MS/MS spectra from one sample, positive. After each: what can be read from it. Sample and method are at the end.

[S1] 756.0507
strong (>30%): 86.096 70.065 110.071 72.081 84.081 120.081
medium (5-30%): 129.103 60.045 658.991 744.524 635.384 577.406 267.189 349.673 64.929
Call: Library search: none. No formula scored well. Small ions: 129.103 C6H13N2O+, 120.081 C8H10N+, 110.071 C5H8N3+, 86.096 C5H12N+, 84.081 C5H10N+, 72.081 C4H10N+, 70.065 C4H8N+, 60.045 C2H6NO+. Retention 5.6 min.

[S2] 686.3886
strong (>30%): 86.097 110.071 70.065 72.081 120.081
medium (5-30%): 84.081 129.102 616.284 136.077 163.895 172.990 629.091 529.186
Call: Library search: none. No formula scored well. Small ions: 129.102 C6H13N2O+, 120.081 C8H10N+, 110.071 C5H8N3+, 86.097 C5H12N+, 84.081 C5H10N+, 72.081 C4H10N+, 70.065 C4H8N+. Retention 5.3 min.

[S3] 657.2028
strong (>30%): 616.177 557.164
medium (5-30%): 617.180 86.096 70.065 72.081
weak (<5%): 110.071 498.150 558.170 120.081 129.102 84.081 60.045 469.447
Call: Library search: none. No formula scored well. Small ions: 86.096 C5H12N+, 72.081 C4H10N+, 70.065 C4H8N+. Retention 5.5 min.

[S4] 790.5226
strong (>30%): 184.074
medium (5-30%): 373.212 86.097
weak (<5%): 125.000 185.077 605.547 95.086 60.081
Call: Tentative composition C41H77NO11P+. This scan alone may not settle the call. Retention 7.7 min.
Annotated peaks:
- 184.074 = C5H15NO4P+
- 125.000 = C2H6O4P+
- 86.097 = C5H12N+
Chance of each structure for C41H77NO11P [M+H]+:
- CCCCCCCCCCCCCCC(=O)OCC(COP(=O)(O)OCC[N+](C)(C)C)OC(=O)CC=CCC1C(O)CC(O)C1C=CC(O)CCCCC, p=0.06
- CCCCCCCCCCCCCCC(=O)OC(COC(=O)CC=CCC1C(O)CC(O)C1C=CC(O)CCCCC)COP(=O)(O)OCC[N+](C)(C)C, p=0.05
- CCCCCCCCCCCCCCCC(=O)OCC(COP(=O)(O)OCC[N+](C)(C)C)OC(=O)CCCCCCCC(C=CC=O)OC1CCCCO1, p=0.03
- something else, p=0.86

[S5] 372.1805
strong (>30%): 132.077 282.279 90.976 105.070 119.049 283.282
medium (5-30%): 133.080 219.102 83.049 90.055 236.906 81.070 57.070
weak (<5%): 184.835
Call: The ion is C21H26NO5+. This scan alone may not settle the call. Retention 6.5 min.

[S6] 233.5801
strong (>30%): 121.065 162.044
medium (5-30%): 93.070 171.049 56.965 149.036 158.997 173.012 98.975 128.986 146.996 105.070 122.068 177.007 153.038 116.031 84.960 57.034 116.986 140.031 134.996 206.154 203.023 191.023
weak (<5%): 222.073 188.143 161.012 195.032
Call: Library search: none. No formula scored well. Retention 5.1 min.

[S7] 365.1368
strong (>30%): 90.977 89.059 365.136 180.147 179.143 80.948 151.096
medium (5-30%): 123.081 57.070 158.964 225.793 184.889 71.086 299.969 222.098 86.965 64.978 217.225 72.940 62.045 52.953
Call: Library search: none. No formula scored well. Small ions: 123.081 C8H11O+, 89.059 C4H9O2+, 71.086 C5H11+, 57.070 C4H9+. Retention 8.0 min.

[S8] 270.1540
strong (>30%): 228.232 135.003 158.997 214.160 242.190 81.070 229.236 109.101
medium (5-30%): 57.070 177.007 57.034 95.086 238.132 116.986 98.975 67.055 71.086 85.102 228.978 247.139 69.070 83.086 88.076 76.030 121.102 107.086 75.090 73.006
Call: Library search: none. No formula scored well. Small ions: 121.102 C9H13+, 109.101 C8H13+, 107.086 C8H11+, 95.086 C7H11+, 88.076 C4H10NO+, 85.102 C6H13+, 83.086 C6H11+, 81.070 C6H9+, 71.086 C5H11+, 69.070 C5H9+, 67.055 C5H7+, 57.070 C4H9+, 57.034 C3H5O+. Retention 6.8 min.
